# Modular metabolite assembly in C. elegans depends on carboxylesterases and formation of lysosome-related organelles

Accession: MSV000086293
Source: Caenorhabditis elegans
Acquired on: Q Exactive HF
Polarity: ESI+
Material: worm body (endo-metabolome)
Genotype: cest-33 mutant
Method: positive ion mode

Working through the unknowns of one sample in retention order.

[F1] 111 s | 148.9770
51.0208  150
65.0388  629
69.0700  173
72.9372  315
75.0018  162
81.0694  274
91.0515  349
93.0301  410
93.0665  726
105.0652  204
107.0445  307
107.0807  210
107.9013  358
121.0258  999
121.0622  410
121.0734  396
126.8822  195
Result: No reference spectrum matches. Formula: undetermined.

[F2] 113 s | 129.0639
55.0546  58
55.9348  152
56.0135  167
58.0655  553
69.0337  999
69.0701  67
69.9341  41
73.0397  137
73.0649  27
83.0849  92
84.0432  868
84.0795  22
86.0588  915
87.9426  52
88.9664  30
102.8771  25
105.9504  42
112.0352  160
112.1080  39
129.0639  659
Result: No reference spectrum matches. Formula: undetermined. Precursor loses HNCO to 86.0588, CH3NO to 84.0432. Small ions: 73.0397 C2H5N2O+.

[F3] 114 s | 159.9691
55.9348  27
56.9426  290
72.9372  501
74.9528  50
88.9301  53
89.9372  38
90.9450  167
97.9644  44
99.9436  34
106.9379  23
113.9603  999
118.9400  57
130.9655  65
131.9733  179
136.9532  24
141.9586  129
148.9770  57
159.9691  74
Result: Likely inorganic or metal-containing ion. (p = 0.80)

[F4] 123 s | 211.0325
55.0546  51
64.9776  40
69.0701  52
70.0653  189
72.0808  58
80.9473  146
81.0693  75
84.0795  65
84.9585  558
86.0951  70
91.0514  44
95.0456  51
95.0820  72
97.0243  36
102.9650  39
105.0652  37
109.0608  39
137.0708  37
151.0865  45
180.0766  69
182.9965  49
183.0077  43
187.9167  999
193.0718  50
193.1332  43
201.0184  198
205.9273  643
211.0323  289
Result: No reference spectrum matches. Formula: undetermined.

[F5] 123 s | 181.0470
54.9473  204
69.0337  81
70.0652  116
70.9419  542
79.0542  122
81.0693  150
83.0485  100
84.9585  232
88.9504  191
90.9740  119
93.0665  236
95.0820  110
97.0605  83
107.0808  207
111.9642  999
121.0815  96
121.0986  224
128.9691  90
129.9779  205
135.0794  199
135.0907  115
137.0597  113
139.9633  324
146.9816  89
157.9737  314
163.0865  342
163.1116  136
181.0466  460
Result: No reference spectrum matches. Formula: undetermined. Small ions: 83.0485 C5H7O+, 81.0693 C6H9+, 79.0542 C6H7+.

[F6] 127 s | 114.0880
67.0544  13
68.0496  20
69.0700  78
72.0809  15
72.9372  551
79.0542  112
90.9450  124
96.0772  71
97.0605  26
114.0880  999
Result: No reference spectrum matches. Formula: undetermined. Precursor loses H2O to 96.0772.

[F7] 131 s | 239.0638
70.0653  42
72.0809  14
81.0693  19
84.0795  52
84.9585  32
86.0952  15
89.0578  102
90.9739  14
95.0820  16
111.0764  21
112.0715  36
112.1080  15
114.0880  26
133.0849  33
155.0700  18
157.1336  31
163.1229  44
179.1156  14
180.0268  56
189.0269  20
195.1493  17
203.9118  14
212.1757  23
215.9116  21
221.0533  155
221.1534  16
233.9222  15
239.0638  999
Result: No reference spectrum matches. Formula: undetermined. Precursor loses H2O to 221.0533. Small ions: 81.0693 C6H9+.

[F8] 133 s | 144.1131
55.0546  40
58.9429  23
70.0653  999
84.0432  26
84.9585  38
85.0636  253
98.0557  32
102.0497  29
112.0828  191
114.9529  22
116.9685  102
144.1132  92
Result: Tentative composition C6H14N3O+. The call may need more than this one scan. (p = 0.84).
Possible structures for C6H13N3O [M+H]+ (probability): 2-methoxypyrrolidine-1-carboximidamide, COC1CCCN1C(=N)N, p=33% | none of these, p=67%

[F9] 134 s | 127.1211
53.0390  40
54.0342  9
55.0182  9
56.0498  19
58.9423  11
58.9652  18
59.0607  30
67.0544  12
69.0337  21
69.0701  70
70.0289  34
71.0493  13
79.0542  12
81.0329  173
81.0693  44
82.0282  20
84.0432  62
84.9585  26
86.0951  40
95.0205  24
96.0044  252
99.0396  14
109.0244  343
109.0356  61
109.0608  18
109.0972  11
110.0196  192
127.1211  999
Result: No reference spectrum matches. Formula: undetermined. Small ions: 81.0693 C6H9+.

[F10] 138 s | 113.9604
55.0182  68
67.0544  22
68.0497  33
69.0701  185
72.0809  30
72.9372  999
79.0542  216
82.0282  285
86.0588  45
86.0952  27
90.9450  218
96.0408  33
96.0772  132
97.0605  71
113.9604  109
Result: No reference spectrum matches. Formula: undetermined.

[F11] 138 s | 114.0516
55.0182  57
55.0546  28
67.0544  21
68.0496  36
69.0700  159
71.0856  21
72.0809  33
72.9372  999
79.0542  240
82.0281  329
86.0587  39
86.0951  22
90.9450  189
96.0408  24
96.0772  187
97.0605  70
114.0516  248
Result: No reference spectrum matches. Formula: undetermined.

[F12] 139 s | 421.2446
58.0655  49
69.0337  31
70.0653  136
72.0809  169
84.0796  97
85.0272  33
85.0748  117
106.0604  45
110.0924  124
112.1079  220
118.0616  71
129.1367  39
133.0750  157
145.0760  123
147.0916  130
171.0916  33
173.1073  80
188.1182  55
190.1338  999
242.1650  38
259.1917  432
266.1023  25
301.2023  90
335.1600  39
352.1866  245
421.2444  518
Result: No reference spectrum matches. Formula: undetermined. Precursor loses C6H10O5 to 259.1917. Small ions: 133.0750 C8H9N2+, 72.0809 C4H10N+.

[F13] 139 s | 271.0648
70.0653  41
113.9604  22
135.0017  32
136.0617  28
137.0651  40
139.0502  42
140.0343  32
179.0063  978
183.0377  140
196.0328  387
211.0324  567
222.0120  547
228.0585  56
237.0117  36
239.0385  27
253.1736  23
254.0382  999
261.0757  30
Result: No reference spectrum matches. Formula: undetermined. Precursor loses NH3 to 254.0382, C2H5NO2 to 196.0328.

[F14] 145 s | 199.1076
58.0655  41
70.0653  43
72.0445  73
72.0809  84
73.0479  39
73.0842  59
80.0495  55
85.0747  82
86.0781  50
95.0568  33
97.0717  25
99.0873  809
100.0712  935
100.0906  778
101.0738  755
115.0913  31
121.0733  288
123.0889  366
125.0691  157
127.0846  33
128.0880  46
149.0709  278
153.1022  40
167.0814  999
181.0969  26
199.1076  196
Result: Tentative composition C9H15N2O3+. The call may need more than this one scan.

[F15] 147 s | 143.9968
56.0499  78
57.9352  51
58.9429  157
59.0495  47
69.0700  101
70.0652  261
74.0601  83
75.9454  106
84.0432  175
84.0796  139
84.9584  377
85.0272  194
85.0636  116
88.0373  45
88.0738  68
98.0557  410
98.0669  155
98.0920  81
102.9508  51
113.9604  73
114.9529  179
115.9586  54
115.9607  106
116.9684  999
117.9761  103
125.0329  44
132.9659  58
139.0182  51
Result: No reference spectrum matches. Formula: undetermined.

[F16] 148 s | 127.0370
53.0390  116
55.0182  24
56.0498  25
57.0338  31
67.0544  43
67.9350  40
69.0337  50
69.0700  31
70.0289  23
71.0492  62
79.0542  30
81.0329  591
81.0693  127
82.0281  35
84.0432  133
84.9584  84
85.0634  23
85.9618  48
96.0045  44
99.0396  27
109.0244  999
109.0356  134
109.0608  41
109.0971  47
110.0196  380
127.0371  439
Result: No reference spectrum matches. Formula: undetermined. Small ions: 81.0329 C5H5O+, 71.0492 C4H7O+.

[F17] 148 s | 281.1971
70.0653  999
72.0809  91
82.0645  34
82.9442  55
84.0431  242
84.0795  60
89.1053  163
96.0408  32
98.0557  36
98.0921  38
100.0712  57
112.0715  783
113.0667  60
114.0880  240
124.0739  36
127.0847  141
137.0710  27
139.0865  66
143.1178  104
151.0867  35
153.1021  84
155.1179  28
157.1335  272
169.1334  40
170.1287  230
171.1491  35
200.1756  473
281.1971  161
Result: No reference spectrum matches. Formula: undetermined. Small ions: 72.0809 C4H10N+, 70.0653 C4H8N+. Often a marker: 70.0653 (proline immonium); isomers are possible.

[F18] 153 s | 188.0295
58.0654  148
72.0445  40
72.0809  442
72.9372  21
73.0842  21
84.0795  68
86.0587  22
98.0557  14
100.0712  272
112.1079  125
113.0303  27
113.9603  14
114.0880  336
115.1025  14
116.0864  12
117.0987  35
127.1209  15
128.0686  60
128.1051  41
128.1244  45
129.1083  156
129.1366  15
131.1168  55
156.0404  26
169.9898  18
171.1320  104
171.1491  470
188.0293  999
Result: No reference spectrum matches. Formula: undetermined.

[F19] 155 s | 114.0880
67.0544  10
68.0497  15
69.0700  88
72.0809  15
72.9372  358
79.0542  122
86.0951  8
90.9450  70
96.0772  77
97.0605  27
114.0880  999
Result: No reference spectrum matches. Formula: undetermined. Precursor loses H2O to 96.0772.
